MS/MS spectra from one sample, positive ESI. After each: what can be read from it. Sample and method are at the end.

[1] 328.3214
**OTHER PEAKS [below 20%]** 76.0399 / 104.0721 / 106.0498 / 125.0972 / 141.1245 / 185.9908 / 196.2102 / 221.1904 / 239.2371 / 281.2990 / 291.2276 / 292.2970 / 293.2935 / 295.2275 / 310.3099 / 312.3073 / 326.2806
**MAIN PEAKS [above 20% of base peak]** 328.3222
The ion is C20H42NO2+. RT = 380 s

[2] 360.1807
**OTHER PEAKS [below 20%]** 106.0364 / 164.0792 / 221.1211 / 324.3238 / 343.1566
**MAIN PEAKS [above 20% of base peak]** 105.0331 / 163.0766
Tentative composition C20H26NO5+. A better scan would help confirm this. RT = 381 s

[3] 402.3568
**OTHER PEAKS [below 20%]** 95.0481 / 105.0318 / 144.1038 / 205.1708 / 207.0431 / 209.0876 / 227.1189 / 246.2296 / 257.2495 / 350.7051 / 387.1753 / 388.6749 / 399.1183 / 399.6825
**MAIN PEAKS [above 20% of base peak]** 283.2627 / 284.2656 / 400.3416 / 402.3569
Tentative composition C23H48NO4+. A better scan would help confirm this. RT = 383 s

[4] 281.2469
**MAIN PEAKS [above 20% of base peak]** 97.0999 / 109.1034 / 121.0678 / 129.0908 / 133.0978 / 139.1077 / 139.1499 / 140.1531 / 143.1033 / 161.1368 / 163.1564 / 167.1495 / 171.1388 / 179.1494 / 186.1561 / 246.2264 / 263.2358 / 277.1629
Neutral losses: H2O to 263.2358. By mass alone: 129.0908 C7H13O2+. RT = 383 s

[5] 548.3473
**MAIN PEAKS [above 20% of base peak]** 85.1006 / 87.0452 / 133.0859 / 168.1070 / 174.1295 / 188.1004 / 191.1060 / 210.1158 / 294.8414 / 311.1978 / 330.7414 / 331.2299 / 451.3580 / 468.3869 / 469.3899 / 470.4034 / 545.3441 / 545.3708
By mass alone: 133.0859 C6H13O3+, 85.1006 C6H13+. RT = 385 s

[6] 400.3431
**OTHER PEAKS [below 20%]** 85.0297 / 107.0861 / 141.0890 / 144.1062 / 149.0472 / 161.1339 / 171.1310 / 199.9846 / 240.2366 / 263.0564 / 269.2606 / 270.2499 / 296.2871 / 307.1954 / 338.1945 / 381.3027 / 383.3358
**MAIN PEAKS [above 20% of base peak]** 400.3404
Tentative composition C23H46NO4+. Much of the strong signal is not assigned to this ion. RT = 385 s

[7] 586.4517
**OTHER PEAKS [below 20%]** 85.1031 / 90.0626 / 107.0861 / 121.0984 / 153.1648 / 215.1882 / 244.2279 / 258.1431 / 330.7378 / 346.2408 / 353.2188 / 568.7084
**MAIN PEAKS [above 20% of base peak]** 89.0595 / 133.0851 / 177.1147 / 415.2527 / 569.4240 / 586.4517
Tentative composition C29H64NO10+. A better scan would help confirm this. RT = 388 s

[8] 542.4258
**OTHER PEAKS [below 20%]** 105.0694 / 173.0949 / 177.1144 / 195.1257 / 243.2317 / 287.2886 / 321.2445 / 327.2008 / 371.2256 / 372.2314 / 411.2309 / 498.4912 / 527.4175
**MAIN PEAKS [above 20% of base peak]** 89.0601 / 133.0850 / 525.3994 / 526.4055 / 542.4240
Neutral losses: NH3 to 525.3994. By mass alone: 105.0694 C8H9+, 89.0601 C4H9O2+. RT = 390 s

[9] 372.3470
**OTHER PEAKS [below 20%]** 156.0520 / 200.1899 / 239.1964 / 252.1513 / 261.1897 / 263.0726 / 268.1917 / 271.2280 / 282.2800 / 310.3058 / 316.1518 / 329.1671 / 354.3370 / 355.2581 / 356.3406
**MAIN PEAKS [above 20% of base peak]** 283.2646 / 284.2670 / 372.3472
Tentative composition C22H46NO3+. RT = 390 s

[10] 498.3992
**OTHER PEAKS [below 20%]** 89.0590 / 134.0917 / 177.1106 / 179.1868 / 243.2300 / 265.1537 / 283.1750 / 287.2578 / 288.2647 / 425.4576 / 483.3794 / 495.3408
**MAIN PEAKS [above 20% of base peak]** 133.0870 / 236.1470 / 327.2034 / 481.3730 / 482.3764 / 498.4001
Neutral losses: NH3 to 481.3730. By mass alone: 89.0590 C4H9O2+. RT = 390 s

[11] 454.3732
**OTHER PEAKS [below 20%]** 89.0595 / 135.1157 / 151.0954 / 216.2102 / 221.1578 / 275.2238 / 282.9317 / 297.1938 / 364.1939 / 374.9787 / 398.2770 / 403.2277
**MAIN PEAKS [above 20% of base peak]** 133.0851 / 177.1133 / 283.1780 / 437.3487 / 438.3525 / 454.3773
By mass alone: 89.0595 C4H9O2+. RT = 390 s

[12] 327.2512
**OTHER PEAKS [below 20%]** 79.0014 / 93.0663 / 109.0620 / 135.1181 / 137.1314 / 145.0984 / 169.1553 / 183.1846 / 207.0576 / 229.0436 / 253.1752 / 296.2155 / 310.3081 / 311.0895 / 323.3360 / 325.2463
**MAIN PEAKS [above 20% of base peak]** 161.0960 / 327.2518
Tentative composition C17H36NaO4+. This ion alone may not settle the call. RT = 393 s

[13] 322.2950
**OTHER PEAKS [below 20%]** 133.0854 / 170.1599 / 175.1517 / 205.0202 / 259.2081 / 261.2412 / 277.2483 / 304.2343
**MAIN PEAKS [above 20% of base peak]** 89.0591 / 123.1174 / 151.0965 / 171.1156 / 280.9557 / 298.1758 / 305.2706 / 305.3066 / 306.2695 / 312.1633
Tentative composition C17H40NO4+. A better scan would help confirm this. Much of the strong signal is not assigned to this ion. RT = 393 s

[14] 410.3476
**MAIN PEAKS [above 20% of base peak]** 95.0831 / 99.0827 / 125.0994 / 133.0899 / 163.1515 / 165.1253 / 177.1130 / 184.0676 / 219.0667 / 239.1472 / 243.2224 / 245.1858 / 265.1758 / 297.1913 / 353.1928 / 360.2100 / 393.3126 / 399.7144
Tentative composition C21H48NO6+. A better scan would help confirm this. Much of the strong signal is not assigned to this ion. RT = 394 s

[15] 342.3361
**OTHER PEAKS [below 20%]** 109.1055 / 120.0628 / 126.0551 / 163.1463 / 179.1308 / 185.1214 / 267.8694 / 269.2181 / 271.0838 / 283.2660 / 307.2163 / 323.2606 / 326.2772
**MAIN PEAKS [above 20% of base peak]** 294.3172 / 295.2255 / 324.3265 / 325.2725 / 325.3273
Tentative composition C21H44NO2+. A better scan would help confirm this. Much of the strong signal is not assigned to this ion. RT = 395 s

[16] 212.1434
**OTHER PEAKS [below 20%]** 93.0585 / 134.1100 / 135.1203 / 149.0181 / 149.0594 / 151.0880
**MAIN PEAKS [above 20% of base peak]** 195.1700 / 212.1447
Tentative composition C15H18N+. A better scan would help confirm this. RT = 396 s

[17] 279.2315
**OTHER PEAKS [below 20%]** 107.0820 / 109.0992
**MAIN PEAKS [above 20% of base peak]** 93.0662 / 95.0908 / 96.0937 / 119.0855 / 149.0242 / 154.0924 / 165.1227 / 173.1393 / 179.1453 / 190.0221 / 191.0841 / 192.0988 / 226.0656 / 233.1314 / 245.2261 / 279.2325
Tentative composition C18H31O2+. A better scan would help confirm this. Much of the strong signal is not assigned to this ion. RT = 396 s

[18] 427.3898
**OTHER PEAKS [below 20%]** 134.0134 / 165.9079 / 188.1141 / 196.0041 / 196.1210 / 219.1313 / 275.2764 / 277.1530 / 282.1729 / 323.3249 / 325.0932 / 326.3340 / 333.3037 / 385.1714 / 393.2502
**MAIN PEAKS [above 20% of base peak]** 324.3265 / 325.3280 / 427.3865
Tentative composition C25H51N2O3+. A better scan would help confirm this. RT = 399 s.
Annotated peaks: 324.3265 C21H42NO+; 427.3865 precursor
Candidates for C25H50N2O3 [M+H]+, with the chance of each: carboxymethyl-dimethyl-[3-(octadecanoylamino)propyl]azanium, CCCCCCCCCCCCCCCCCC(=O)NCCC[N+](C)(C)CC(=O)[O-], p=16%; CC(C)CCCCCCCCCCCCCCC(=O)NCCC[N+](C)(C)CC(=O)[O-], p=3%; other, p=81%

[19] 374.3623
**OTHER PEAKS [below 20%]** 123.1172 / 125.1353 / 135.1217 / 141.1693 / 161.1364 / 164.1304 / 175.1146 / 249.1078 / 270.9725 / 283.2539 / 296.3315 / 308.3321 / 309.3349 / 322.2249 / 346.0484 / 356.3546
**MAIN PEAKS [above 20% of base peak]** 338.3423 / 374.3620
Tentative composition C22H48NO3+. A better scan would help confirm this. RT = 399 s

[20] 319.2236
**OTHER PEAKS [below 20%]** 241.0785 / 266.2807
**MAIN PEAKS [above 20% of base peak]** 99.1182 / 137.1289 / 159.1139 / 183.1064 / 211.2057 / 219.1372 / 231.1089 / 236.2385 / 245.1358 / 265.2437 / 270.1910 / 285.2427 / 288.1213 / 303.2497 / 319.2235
Tentative composition C18H32NaO3+. This ion alone may not settle the call. Much of the strong signal is not assigned to this ion. RT = 400 s

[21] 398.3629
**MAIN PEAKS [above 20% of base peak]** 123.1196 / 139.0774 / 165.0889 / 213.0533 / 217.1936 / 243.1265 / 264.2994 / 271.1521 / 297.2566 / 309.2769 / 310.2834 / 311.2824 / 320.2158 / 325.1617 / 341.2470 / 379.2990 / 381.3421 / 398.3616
Tentative composition C24H48NO3+. A better scan would help confirm this. Much of the strong signal is not assigned to this ion. RT = 403 s

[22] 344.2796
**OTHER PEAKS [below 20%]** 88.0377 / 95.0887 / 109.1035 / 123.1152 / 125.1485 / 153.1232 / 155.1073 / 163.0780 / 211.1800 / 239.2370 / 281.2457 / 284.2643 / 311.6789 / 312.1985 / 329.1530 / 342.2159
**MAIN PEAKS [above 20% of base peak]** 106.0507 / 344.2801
The ion is C19H38NO4+. RT = 403 s

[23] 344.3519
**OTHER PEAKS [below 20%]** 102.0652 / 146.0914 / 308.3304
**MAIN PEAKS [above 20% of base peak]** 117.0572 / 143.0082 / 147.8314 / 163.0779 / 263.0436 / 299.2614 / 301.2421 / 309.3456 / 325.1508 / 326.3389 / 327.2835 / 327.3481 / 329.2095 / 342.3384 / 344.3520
Tentative composition C21H46NO2+. A better scan would help confirm this. Much of the strong signal is not assigned to this ion. RT = 407 s

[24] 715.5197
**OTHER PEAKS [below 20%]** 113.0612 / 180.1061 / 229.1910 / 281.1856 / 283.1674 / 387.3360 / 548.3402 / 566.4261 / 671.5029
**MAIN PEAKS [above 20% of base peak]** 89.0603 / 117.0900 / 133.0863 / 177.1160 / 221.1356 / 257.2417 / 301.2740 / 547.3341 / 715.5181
Tentative composition C36H75O13+. This ion alone may not settle the call. RT = 408 s

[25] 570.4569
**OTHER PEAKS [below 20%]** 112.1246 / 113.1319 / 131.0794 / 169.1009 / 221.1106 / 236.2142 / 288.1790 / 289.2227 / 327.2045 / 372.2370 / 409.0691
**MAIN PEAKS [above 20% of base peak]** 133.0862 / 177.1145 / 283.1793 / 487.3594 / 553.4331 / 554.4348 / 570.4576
By mass alone: 169.1009 C13H13+, 133.0862 C6H13O3+, 113.1319 C8H17+. RT = 409 s

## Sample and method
Sample origin: Homo sapiens
Acquired on: maXis
Study design: Skin swabs from a single volunteer were collected at psoriasis lesions and at nearby healthy skin to compare skin metabolites. The design is a pilot observational comparison of lesional versus healthy skin, with blanks and empty swabs.
Clinical group: healthy
Extract: ethanol-water (1:1)
Material: skin swab
Method: C18 reverse phase, ESI positive, maXis
Title: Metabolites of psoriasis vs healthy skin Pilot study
